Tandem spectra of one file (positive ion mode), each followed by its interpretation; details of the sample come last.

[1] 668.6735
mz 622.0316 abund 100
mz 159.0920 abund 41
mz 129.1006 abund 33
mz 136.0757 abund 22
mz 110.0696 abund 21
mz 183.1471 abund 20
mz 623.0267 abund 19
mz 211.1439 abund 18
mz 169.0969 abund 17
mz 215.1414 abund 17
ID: By mass alone: 136.0757 C8H10NO+. No formula scored well. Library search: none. RT = 4.9 min

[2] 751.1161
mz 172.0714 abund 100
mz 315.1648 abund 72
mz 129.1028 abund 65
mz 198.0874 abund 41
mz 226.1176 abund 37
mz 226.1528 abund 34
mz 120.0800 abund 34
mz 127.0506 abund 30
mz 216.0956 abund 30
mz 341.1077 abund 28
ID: No formula scored well. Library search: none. RT = 4.9 min

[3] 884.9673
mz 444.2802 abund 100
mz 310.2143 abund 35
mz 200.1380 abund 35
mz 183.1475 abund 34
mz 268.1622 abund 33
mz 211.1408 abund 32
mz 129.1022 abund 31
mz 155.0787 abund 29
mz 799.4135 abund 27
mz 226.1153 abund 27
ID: No formula scored well. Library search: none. RT = 4.9 min

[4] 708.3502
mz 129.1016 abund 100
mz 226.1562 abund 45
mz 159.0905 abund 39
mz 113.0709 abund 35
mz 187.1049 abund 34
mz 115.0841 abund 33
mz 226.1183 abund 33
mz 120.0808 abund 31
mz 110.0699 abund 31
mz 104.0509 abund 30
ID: By mass alone: 113.0709 C5H9N2O+. No formula scored well. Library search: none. RT = 4.9 min

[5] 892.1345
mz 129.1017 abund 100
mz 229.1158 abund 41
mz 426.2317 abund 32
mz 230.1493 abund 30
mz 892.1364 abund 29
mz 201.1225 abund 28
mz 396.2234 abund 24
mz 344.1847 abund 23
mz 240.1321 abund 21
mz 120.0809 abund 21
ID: No formula scored well. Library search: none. RT = 5.0 min

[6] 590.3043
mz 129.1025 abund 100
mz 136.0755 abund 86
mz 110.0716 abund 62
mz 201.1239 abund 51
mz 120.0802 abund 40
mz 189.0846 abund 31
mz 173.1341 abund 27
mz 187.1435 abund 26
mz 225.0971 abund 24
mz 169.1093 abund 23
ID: No formula scored well. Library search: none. RT = 5.0 min

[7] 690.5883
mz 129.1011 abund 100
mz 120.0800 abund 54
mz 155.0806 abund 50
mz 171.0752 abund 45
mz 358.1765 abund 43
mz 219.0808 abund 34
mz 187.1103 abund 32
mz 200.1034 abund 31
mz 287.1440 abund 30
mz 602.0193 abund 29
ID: No formula scored well. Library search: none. RT = 5.0 min

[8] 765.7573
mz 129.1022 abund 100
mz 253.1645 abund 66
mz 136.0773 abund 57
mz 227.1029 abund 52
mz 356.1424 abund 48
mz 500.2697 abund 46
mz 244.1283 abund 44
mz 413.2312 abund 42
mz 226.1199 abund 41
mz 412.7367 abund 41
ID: No formula scored well. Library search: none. RT = 5.0 min

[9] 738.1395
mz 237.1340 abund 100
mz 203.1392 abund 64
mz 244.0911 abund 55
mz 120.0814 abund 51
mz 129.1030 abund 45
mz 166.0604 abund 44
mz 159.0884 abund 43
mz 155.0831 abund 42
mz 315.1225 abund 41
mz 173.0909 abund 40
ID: No formula scored well. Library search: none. RT = 5.1 min

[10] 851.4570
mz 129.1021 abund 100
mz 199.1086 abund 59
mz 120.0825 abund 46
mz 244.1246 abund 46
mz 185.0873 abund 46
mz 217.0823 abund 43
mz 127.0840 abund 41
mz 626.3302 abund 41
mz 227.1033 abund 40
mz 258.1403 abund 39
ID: No formula scored well. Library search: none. RT = 5.1 min

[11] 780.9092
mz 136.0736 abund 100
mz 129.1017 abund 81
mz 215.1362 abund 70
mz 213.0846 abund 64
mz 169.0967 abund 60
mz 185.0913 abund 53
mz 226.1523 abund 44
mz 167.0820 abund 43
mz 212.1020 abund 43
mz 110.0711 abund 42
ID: No formula scored well. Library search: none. RT = 5.2 min

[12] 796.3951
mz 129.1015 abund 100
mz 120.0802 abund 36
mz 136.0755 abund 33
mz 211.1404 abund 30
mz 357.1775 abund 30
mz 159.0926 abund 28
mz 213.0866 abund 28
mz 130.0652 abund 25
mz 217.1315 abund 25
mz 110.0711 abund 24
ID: By mass alone: 130.0652 C9H8N+. No formula scored well. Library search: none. RT = 5.2 min

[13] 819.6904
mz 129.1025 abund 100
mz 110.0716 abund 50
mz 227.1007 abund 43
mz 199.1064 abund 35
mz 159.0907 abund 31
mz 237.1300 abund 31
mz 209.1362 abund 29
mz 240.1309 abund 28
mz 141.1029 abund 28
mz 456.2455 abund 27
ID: By mass alone: 159.0907 C10H11N2+, 141.1029 C7H13N2O+. No formula scored well. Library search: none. RT = 5.2 min

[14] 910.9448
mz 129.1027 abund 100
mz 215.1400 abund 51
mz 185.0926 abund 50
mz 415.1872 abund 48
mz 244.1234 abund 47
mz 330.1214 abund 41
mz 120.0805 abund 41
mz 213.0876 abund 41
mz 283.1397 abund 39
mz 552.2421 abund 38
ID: No formula scored well. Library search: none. RT = 5.2 min

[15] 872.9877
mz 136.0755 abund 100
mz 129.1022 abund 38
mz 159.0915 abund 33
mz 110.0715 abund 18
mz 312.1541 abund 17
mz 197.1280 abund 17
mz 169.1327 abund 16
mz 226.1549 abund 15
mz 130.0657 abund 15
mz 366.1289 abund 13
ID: By mass alone: 130.0657 C9H8N+. No formula scored well. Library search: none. RT = 5.5 min

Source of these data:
Species: Homo sapiens
Acquired on: maXis
Method: aqueous extract, maXis
Material: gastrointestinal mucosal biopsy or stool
Study: Human dataset
